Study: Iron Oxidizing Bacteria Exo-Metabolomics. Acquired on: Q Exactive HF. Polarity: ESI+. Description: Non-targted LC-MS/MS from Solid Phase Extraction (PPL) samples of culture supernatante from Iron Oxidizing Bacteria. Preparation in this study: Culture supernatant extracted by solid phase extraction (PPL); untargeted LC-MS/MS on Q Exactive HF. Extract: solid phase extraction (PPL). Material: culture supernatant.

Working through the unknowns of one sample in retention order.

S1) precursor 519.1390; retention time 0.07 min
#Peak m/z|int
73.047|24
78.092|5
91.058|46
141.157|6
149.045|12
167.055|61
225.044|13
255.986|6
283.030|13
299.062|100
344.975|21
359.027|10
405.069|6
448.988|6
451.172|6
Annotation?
Likely siloxane background ion.

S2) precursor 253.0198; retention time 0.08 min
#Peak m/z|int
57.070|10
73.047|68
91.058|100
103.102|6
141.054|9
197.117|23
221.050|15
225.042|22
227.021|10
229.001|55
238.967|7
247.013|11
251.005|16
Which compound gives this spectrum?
Likely iron adduct ion: FeC7H17O4S+.

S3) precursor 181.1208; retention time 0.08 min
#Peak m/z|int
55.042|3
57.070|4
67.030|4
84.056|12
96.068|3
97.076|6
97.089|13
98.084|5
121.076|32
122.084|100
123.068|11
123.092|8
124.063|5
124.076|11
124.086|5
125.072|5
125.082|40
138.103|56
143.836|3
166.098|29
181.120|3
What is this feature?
Small ions: 166.098 C8H12N3O+, 138.103 C7H12N3+, 125.082 C5H9N4+, 125.072 C6H9N2O+, 123.092 C7H11N2+, 121.076 C7H9N2+, 84.056 C3H6N3+.

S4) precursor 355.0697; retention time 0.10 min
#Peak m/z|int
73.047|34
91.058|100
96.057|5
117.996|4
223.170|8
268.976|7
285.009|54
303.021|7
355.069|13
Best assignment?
Likely siloxane background ion.

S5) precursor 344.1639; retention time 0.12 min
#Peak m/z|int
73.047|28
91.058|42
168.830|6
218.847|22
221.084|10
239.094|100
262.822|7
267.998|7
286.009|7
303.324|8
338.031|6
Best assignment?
Tentative formulas, best first: C15H26N3O4S+ (score 0.10, explains 44%).

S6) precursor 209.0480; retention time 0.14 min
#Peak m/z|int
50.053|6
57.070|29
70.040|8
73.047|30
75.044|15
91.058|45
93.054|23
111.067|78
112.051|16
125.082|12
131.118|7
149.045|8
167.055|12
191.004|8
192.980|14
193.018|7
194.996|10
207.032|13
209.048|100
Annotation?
Likely metal adduct ion. This scan alone may not settle the call.

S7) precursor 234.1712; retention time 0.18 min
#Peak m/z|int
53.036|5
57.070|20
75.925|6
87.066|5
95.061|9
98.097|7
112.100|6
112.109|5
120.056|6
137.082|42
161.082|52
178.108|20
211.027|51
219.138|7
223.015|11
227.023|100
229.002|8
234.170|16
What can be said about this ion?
Tentative composition C12H20N5+. This spectrum alone may not be enough to confirm it. Some main peaks are unassigned, so the spectrum may be mixed.

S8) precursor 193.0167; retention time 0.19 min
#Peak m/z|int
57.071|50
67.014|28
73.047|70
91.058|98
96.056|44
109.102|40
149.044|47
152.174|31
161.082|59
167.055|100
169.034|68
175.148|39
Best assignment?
Likely siloxane background ion.

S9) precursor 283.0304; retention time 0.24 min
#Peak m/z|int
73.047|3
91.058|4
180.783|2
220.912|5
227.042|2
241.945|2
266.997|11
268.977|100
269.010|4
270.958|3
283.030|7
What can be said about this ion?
Likely inorganic or metal-containing ion.

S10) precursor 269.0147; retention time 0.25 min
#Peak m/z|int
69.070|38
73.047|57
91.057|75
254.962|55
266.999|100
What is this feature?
Likely siloxane background ion. This scan alone may not settle the call.

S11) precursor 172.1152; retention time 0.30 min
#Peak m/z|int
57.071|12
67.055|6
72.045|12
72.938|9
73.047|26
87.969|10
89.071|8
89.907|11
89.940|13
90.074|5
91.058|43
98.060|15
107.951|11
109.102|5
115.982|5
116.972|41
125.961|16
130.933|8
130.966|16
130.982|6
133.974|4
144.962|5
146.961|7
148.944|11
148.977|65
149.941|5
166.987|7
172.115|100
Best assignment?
Small ions: 109.102 C8H13+.

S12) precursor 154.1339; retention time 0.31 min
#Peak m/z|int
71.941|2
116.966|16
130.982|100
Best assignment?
The ion is C8H16N3+. This scan alone may not settle the call. Some main peaks are unassigned, so the spectrum may be mixed.

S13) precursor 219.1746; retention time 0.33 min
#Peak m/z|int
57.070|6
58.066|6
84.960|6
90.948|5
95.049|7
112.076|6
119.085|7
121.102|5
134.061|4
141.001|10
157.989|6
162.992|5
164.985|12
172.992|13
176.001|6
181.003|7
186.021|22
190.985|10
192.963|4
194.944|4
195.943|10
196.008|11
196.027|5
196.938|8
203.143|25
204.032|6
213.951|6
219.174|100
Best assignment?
Tentative composition C15H23O+.

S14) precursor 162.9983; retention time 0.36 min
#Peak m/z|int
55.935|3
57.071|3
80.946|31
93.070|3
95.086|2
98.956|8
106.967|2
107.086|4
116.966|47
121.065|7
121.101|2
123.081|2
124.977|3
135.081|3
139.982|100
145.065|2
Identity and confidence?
Likely inorganic or metal-containing ion.

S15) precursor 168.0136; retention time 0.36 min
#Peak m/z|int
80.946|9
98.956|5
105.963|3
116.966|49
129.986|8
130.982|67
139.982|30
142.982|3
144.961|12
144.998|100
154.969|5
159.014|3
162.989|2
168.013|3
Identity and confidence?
Likely inorganic or metal-containing ion.
